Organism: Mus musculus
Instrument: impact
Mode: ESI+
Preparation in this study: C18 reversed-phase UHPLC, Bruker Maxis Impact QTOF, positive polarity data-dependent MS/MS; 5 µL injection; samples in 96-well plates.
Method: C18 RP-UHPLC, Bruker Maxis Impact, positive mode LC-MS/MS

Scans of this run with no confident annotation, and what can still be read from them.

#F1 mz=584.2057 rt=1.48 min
{325.0989;100 147.0570;44[C5H11N2OS+] 231.0422;38 454.1415;32 177.0301;20 149.0718;18 437.1511;16 326.1013;15 566.1931;15[C21H36N5O9S2+ (loss of H2O)] 455.1466;14 379.1106;12 327.0984;11 254.0616;9 288.0654;9 184.0949;8[C9H14NO3+] 232.0455;7 584.2071;7[C21H38N5O10S2+ precursor] 308.0755;6 130.0486;6[C5H8NO3+] 567.1926;6 259.1134;6 438.1653;6 456.1426;5 118.0347;5 436.1374;5 199.0729;5 293.0965;5 509.1762;5}
Assignment: Tentative composition C21H38N5O10S2+. (p = 0.52)

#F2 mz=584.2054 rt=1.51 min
{325.0995;100 147.0567;33 231.0435;31 454.1427;28 437.1537;17 149.0751;16 177.0316;13 566.1929;12[C21H36N5O9S2+ (loss of H2O)] 326.1034;12 379.1077;10 327.0966;9 181.0464;8[C5H13N2OS2+] 155.0824;8 288.0633;7 296.0729;7 584.2052;7[C21H38N5O10S2+ precursor] 254.0621;7 308.0715;7 436.1332;7 509.1674;7[C19H33N4O8S2+ (loss of C2H5NO2)] 118.0322;6[C4H8NOS+] 455.1476;6 209.0039;5 293.1008;5 259.1144;5 199.0694;4 391.1118;4 202.1070;4}
Assignment: Tentative composition C21H38N5O10S2+. (p = 0.52)

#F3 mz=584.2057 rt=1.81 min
{325.0992;100 147.0575;42[C5H11N2OS+] 231.0430;33 454.1434;26 177.0316;19 149.0737;18[C5H13N2OS+] 437.1504;15 379.1120;14 566.1953;13[C21H36N5O9S2+ (loss of H2O)] 326.1013;12 584.2026;8[C21H38N5O10S2+ precursor] 327.0970;8 436.1304;8 181.0466;8[C5H13N2OS2+] 455.1471;7 254.0614;7 288.0648;6 293.0975;5 509.1692;5[C19H33N4O8S2+ (loss of C2H5NO2)] 268.0766;5 118.0313;5[C4H8NOS+] 296.0717;4 308.0758;4 209.0040;4 438.1532;4 277.1228;4 391.1090;4 199.0708;4}
Assignment: Tentative composition C21H38N5O10S2+. (p = 0.52)

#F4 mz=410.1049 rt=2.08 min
{130.0495;100[C5H8NO3+] 191.0484;21 88.0200;14[C3H6NS+] 172.0591;13[C7H10NO4+] 84.0432;8[C4H6NO+] 174.0211;7[C6H8NO3S+] 131.0522;6 259.0732;6[C10H15N2O4S+]}
Assignment: Tentative composition C14H24N3O7S2+. (p = 0.77).
Candidates for C14H23N3O7S2 [M+H]+, with the chance of each: CSCSCC(NC(=O)CCC(NC(C)=O)C(=O)O)C(=O)NCC(=O)O (in silico) (0.12) | not listed (0.88)

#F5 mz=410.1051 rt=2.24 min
{130.0490;100[C5H8NO3+] 191.0474;17 88.0208;12[C3H6NS+] 172.0598;9[C7H10NO4+] 84.0446;8[C4H6NO+] 131.0520;6 174.0224;4[C6H8NO3S+] 259.0754;3}
Assignment: Tentative composition C14H24N3O7S2+. (p = 0.77).
Candidates for C14H23N3O7S2 [M+H]+, with the chance of each: CSCSCC(NC(=O)CCC(NC(C)=O)C(=O)O)C(=O)NCC(=O)O (in silico) (0.12) | not listed (0.88)

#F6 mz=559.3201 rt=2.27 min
{559.3190;100[C23H43N8O8+ precursor] 211.1179;18 341.1925;18 358.2059;5[C15H28N5O5+] 426.2772;5 342.1964;5 115.0861;5[C5H11N2O+] 185.0929;5 472.2818;4[C20H38N7O6+ (loss of C3H5NO2)] 219.1333;4 313.1978;4 112.0854;4[C5H10N3+] 454.2718;4 359.2015;3 541.3135;3 212.1235;3 324.1678;3[C14H22N5O4+] 375.2369;3}
Assignment: Ion C23H43N8O8+, likely [M+H]+ of C23H42N8O8; structure open. (p = 0.74)

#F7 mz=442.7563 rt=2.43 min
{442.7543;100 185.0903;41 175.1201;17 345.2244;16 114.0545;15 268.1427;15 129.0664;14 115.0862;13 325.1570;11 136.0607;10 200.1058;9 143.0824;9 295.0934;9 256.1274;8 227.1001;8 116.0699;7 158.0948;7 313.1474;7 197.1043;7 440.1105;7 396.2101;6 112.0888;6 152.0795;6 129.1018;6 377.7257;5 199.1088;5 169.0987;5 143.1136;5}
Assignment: Small ions: 116.0699 C5H10NO2+, 115.0862 C5H11N2O+, 114.0545 C5H8NO2+.

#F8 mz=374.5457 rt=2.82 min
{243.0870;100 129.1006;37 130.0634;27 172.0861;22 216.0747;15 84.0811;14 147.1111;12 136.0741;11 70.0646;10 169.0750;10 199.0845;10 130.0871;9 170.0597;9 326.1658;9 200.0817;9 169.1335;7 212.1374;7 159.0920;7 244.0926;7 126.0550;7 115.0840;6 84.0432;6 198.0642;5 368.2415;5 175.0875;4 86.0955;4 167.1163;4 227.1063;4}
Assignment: Small ions: 147.1111 C6H15N2O2+, 84.0811 C5H10N+, 70.0646 C4H8N+.

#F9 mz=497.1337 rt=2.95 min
{130.0484;100[C5H8NO3+] 148.0383;71[C8H6NO2+] 172.0598;39[C7H10NO4+] 275.0687;32 247.0744;24 179.0478;16 162.0208;14[C5H8NO3S+] 189.0329;14 229.0645;11 142.0316;11[C6H8NOS+] 131.0522;7 170.0256;6[C7H8NO2S+] 282.0918;6 245.0582;6 76.0206;6[C2H6NS+] 276.0711;6 149.0423;6 233.0573;5 173.0661;4 84.0444;4 248.0776;3 145.0603;3 120.0452;3}
Assignment: Ion C20H25N4O9S+, likely [M+H]+ of C20H24N4O9S; structure open. (p = 0.81).
Candidates for C20H24N4O9S [M+H]+, with the chance of each: CC(=O)NC(CCC(=O)NC(CSC(=O)c1ccccc1NC=O)C(=O)NCC(=O)O)C(=O)O (in silico) (0.10) | not listed (0.90)

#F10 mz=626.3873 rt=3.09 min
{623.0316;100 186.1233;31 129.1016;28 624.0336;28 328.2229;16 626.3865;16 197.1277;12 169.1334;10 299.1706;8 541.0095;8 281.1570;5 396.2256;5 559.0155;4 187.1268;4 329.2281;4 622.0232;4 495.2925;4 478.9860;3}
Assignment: Ion C29H52N7O8+, likely [M+H]+ of C29H51N7O8; structure open. Much of the strong signal is not assigned to this ion.

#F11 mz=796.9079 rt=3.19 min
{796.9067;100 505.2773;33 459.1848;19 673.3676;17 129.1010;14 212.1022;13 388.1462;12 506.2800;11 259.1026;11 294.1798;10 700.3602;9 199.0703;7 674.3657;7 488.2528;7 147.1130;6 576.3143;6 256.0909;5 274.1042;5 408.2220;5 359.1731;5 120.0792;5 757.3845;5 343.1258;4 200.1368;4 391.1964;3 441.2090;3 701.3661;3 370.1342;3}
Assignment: No confident match or formula.

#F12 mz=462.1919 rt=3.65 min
{177.0312;100 130.0502;36[C5H8NO3+] 162.0212;29[C5H8NO3S+] 179.0484;21 231.0410;18 230.1192;16[C11H20NO2S+] 387.1595;13[C17H27N2O6S+ (loss of C2H5NO2)] 131.0447;12[C4H7N2O3+] 333.1487;12 145.0623;12 116.0150;11[C4H6NOS+] 120.0787;8[C8H10N+] 137.0938;7 144.0098;7[C5H6NO2S+] 233.0569;7 84.0430;7[C4H6NO+] 288.0580;7 85.0382;7[C3H5N2O+] 155.1058;6[C9H15O2+] 86.0966;6[C5H12N+] 170.0257;6[C7H8NO2S+] 243.0464;6 289.0402;6 306.0733;6[C10H16N3O6S+] 109.1015;5[C8H13+] 160.0060;5[C5H6NO3S+] 178.0338;5 217.1323;5[C13H17N2O+]}
Assignment: Ion C19H32N3O8S+, likely [M+H]+ of C19H31N3O8S; structure open. Likely class: Carboxylic acids and derivatives. (p = 0.85).
Candidates for C19H31N3O8S [M+H]+, with the chance of each: CCCCCC1OC(=O)CC1SCC(NC(=O)CCC(N)C(=O)O)C(=O)NCC(=O)O (in silico) (0.15) | not listed (0.85)

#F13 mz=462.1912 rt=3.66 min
{177.0316;100 162.0210;35[C5H8NO3S+] 130.0492;28[C5H8NO3+] 179.0460;25[C5H11N2O3S+] 131.0455;18[C4H7N2O3+] 231.0429;17 230.1209;14[C11H20NO2S+] 251.1394;11 120.0799;9[C8H10N+] 178.0344;9 144.0085;9 145.0588;8[C5H9N2O3+] 109.1017;7[C8H13+] 183.1501;7 288.0637;7[C10H14N3O5S+] 233.0625;6 333.1482;6 76.0211;6[C2H6NS+] 116.0142;6 137.0925;6[C4H13N2O3+] 217.1357;6[C10H21N2OS+] 243.0437;5 155.1060;5[C9H15O2+] 85.0386;5[C3H5N2O+] 462.1969;5 185.0387;5 387.1557;5[C17H27N2O6S+ (loss of C2H5NO2)] 119.0851;5[C9H11+]}
Assignment: Ion C19H32N3O8S+, likely [M+H]+ of C19H31N3O8S; structure open. (p = 0.86).
Candidates for C19H31N3O8S [M+H]+, with the chance of each: CCCCCC1OC(=O)CC1SCC(NC(=O)CCC(N)C(=O)O)C(=O)NCC(=O)O (in silico) (0.15) | not listed (0.85)

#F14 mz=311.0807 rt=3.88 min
{156.0757;100[C6H10N3O2+ (piece *Nc1cc(OC)nc(OC)n1)] 156.0099;36[C6H6NO2S+ (piece *S(=O)(=O)c1ccc(N)cc1)] 108.0436;27[C6H6NO+] 311.0818;16[C12H15N4O4S+ precursor] 92.0489;10[C6H6N+ (piece *c1ccc(N)cc1)] 154.0592;9[C6H8N3O2+ (piece *Nc1cc(OC)nc(OC)n1)] 245.1039;8[C12H13N4O2+ (loss of H2O2S)] 157.0772;6 155.0656;6 173.0577;6 218.0208;6[C6H8N3O4S+ (piece *S(=O)(=O)Nc1cc(OC)nc(OC)n1)] 127.0492;6[C5H7N2O2+] 230.0802;4 141.0514;4}
Assignment: [M+H]+ of C12H14N4O4S, probably Sulfadimethoxine, COc1cc(NS(=O)(=O)c2ccc(N)cc2)nc(OC)n1. (p = 0.79).
Candidates for C12H14N4O4S [M+H]+, with the chance of each: Sulfadimethoxine, COc1cc(NS(=O)(=O)c2ccc(N)cc2)nc(OC)n1 (0.79) | sulphamoprine, COc1cc(OC)nc(NS(=O)(=O)c2ccc(N)cc2)n1 (0.09) | Sulfadoxine, COc1ncnc(NS(=O)(=O)c2ccc(N)cc2)c1OC (0.05) | not listed (0.07)

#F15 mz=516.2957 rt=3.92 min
{513.2727;100 462.2673;85[C26H40NO4S+ (loss of 3 H2O)] 126.0206;53[C2H8NO3S+] 337.2519;49 513.7701;43 133.0827;38 514.2778;37 144.0763;35 213.1631;29[C16H21+] 463.2686;27 199.1482;20[C15H19+] 240.1085;20[C8H18NO7+] 177.1141;19 319.2413;19 129.0986;18 284.1395;18 203.1447;17[C11H23OS+] 208.0651;17 211.1486;16 265.1616;16 209.1316;16[C16H17+] 248.0934;15[C10H18NO4S+] 491.7643;15}
Assignment: Tentative composition C26H46NO7S+. A better scan would help confirm this. (p = 0.90)

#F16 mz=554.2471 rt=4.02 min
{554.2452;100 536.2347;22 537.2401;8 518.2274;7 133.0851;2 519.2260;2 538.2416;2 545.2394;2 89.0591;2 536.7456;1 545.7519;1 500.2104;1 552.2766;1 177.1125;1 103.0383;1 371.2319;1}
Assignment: Tentative formulas, best first: C27H37N3NaO8+ 0.40; C27H35F3N3O6+ 0.11. Neutral losses: H2O to 536.2347. Small ions: 89.0591 C4H9O2+.

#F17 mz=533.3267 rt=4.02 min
{462.2662;100[C26H40NO4S+ (loss of H9NO3)] 126.0208;98[C2H8NO3S+] 480.2781;82[C26H42NO5S+ (loss of 2 H2O + NH3)] 148.0034;56 337.2531;56 355.2639;45 518.2252;40 463.2744;30 481.2816;26 338.2550;24 319.2429;22 502.2595;19 161.1322;18[C12H17+] 208.0624;18[C7H14NO4S+] 159.1173;18[C12H15+] 520.2720;13 356.2670;11 199.1459;11[C15H19+] 519.2244;11 464.2703;11 173.1300;10[C13H17+] 320.2454;9 288.1253;8[C13H22NO4S+] 300.1270;8[C14H22NO4S+] 127.0232;8 147.1169;8[C11H15+] 175.1463;8[C13H19+] 520.2253;7}
Assignment: [M+NH4]+ of C26H45NO7S; probably taurohyocholic acid, CC(CCC(=O)NCCS(=O)(=O)O)C1CCC2C3C(O)C(O)C4CC(O)CCC4(C)C3CCC12C or a near isomer. (p = 0.80).
Candidates for C26H45NO7S [M+NH4]+, with the chance of each: taurohyocholic acid, CC(CCC(=O)NCCS(=O)(=O)O)C1CCC2C3C(O)C(O)C4CC(O)CCC4(C)C3CCC12C (0.18) | CC(CCC(=O)NCCS(=O)(=O)O)C1CCC2C3(O)CCC4CC(O)CCC4(C)C3CC(O)C12C (0.06) | not listed (0.76)

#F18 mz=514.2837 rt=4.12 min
{335.2367;100 353.2476;38 460.2517;34[C26H38NO4S+ (loss of 3 H2O)] 126.0211;30[C2H8NO3S+] 227.1424;29[C16H19O+] 317.2257;29 478.2632;28[C26H40NO5S+ (loss of 2 H2O)] 336.2396;26 253.1579;16[C18H21O+] 199.1469;12[C15H19+] 461.2548;12 208.0637;12[C7H14NO4S+ (piece *C(C)CCC(=O)NCCS(=O)(=O)O)] 354.2509;11 235.1476;11[C18H19+] 496.2729;11[C26H42NO6S+ (loss of H2O)] 209.1316;10[C16H17+] 479.2658;10 225.1623;8[C17H21+] 318.2311;8 211.1471;7[C16H19+] 371.2584;7 307.2424;7 159.1153;6[C12H15+] 352.1584;6[C18H26NO4S+] 183.1167;6[C14H15+] 197.1311;6[C15H17+] 157.1003;6[C12H13+] 185.1316;5[C14H17+]}
Assignment: [M+H]+ of C26H43NO7S, probably 7-oxo-taurodeoxycholate, CC(CCC(=O)NCCS(=O)(=O)O)C1CCC2C3C(=O)CC4CC(O)CCC4(C)C3CC(O)C12C. (p = 0.70).
Candidates for C26H43NO7S [M+H]+, with the chance of each: 7-oxo-taurodeoxycholate, CC(CCC(=O)NCCS(=O)(=O)O)C1CCC2C3C(=O)CC4CC(O)CCC4(C)C3CC(O)C12C (0.70) | not listed (0.30)

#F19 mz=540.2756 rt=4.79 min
{233.1891;100[C16H25O+] 234.1927;17 179.0488;13 308.0913;12 162.0226;8 233.0592;6 217.1567;3}
Assignment: Ion C26H42N3O7S+, likely [M+H]+ of C26H41N3O7S; structure open. (p = 0.70)
